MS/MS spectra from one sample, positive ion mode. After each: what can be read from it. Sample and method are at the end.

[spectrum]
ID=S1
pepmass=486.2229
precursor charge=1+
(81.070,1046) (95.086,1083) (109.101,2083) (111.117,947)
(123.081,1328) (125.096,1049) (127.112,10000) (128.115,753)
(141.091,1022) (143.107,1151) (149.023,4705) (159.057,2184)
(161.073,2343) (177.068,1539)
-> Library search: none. Ranked ion formulas (unconfirmed): C23H37NO8P+ (score 0.18, explains 93%). By mass alone: 143.107 C8H15O2+, 127.112 C8H15O+, 109.101 C8H13+. Eluted at 317 s.

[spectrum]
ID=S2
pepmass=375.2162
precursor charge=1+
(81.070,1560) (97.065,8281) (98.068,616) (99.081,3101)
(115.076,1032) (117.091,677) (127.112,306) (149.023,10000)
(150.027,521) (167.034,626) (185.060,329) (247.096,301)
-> Peaks explained: 99.081 C6H11O+, 97.065 C6H9O+, 81.070 C6H9+. Ion C22H31O5+, likely [M+H]+ of C22H30O5; structure open. Eluted at 317 s.

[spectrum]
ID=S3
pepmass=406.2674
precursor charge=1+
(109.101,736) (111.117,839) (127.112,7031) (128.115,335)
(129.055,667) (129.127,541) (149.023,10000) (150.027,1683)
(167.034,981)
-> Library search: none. No confident formula. By mass alone: 127.112 C8H15O+, 111.117 C8H15+, 109.101 C8H13+. Eluted at 318 s.

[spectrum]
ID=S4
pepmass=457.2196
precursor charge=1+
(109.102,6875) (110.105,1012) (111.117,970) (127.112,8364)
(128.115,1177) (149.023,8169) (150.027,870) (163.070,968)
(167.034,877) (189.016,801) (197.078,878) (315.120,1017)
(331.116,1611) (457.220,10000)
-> Ion formula probably C24H34NaO7+. Eluted at 318 s.

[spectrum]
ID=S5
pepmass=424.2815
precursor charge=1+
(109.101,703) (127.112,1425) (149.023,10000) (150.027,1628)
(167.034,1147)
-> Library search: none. Ranked ion formulas (unconfirmed): C20H43NO6P+ (score 0.34, explains 77%). By mass alone: 127.112 C8H15O+, 109.101 C8H13+. Eluted at 318 s.

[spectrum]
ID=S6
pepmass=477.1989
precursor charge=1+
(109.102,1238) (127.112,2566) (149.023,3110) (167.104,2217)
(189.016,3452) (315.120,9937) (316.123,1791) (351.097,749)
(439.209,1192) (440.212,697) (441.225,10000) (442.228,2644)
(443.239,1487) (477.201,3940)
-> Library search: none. No confident formula. By mass alone: 127.112 C8H15O+, 109.102 C8H13+. Eluted at 319 s.

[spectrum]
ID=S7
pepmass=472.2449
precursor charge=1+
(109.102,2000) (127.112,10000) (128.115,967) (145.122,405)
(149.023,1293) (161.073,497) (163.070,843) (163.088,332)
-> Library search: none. Ranked ion formulas (unconfirmed): C23H39NO7P+ (score 0.58, explains 82%). The first would be C23H38NO7P as [M+H]+. Under C23H39NO7P+: main product ions: 145.122 C8H17O2+, 127.112 C8H15O+, 109.102 C8H13+. Eluted at 320 s.

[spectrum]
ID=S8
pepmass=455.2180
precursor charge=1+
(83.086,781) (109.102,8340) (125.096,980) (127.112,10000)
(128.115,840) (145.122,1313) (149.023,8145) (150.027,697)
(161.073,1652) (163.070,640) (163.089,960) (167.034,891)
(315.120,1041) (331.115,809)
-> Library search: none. No confident formula. By mass alone: 145.122 C8H17O2+, 127.112 C8H15O+, 109.102 C8H13+. Eluted at 320 s.

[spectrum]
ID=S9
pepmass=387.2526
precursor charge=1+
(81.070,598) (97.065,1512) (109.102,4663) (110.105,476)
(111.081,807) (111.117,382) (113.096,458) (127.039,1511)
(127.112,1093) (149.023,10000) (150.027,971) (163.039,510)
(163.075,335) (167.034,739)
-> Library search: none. Ranked ion formulas (unconfirmed): C24H35O4+ (score 0.84, explains 88%). Under C24H35O4+: assigned ions: 167.034 C8H7O4+, 127.112 C8H15O+, 127.039 C6H7O3+, 111.081 C7H11O+, 109.102 C8H13+, 97.065 C6H9O+. Eluted at 320 s.

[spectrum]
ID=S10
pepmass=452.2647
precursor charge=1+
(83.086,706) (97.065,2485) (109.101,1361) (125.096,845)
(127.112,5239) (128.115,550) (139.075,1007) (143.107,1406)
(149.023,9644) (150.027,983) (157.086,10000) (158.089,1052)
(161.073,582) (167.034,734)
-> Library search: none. Ranked ion formulas (unconfirmed): C24H38NO7+ (score 0.68, explains 85%). Under C24H38NO7+: assigned ions: 157.086 C8H13O3+, 143.107 C8H15O2+, 139.075 C8H11O2+, 127.112 C8H15O+, 109.101 C8H13+, 97.065 C6H9O+. Eluted at 321 s.

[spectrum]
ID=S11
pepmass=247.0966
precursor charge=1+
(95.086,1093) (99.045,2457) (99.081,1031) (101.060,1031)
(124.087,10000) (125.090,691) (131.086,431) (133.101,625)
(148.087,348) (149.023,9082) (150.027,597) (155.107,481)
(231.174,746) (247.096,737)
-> Assigned ions: 99.045 C5H7O2+, 95.086 C7H11+. Ion C14H15O4+, likely [M+H]+ of C14H14O4; structure open. Eluted at 322 s.
Chance of each structure for C14H14O4 [M+H]+: Phthalofyne, C#CC(C)(CC)OC(=O)c1ccccc1C(=O)O (27%); spiro[2,4-benzodioxepine-3,1'-cyclohexane]-1,5-dione, O=C1OC2(CCCCC2)OC(=O)c2ccccc21 (9%); O=C1OC2(CCCCC2)OC(=O)c2ccc1cc2 (6%); something else (58%)

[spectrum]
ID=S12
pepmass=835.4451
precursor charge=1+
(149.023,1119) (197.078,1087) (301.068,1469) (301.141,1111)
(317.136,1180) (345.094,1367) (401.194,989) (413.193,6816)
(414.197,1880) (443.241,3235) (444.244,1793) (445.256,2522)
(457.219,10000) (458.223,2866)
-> Assigned ions: 457.219 C24H34NaO7+, 413.193 C22H30NaO6+. Ion formula probably C42H68NaO15+. Eluted at 323 s.

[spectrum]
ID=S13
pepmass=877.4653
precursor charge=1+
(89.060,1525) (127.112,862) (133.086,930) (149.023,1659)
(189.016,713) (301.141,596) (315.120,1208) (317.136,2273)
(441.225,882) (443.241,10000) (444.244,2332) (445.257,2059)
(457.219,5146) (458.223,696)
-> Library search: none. No confident formula. By mass alone: 133.086 C6H13O3+, 127.112 C8H15O+, 89.060 C4H9O2+. Commonly read as 89.060 (polyethylene glycol unit), though other structures fit. Eluted at 323 s.

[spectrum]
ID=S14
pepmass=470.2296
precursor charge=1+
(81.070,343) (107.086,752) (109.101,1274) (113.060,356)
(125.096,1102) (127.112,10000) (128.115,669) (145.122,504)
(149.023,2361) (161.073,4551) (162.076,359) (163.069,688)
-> Main product ions: 145.122 C8H17O2+, 127.112 C8H15O+, 109.101 C8H13+. Ion formula probably C28H31F3NO2+. Eluted at 324 s.

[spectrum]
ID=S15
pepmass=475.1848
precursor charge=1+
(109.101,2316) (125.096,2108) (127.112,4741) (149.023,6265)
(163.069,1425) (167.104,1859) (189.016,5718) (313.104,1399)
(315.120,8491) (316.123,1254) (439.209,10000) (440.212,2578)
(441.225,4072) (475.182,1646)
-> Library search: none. No confident formula. Mass differences fit HCl to 439.209. By mass alone: 127.112 C8H15O+, 109.101 C8H13+. Eluted at 324 s.

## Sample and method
Source given for the study: Bike
MS platform: Q Exactive
Study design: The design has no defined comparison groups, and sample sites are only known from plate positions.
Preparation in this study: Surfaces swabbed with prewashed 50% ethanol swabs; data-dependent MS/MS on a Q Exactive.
Run details: material: swab of bike, helmet or lock surface; extract: 50% ethanol swab; setting: bike and helmet surfaces
Dataset: Wide MS Course Human Habitat Group 1
Accession: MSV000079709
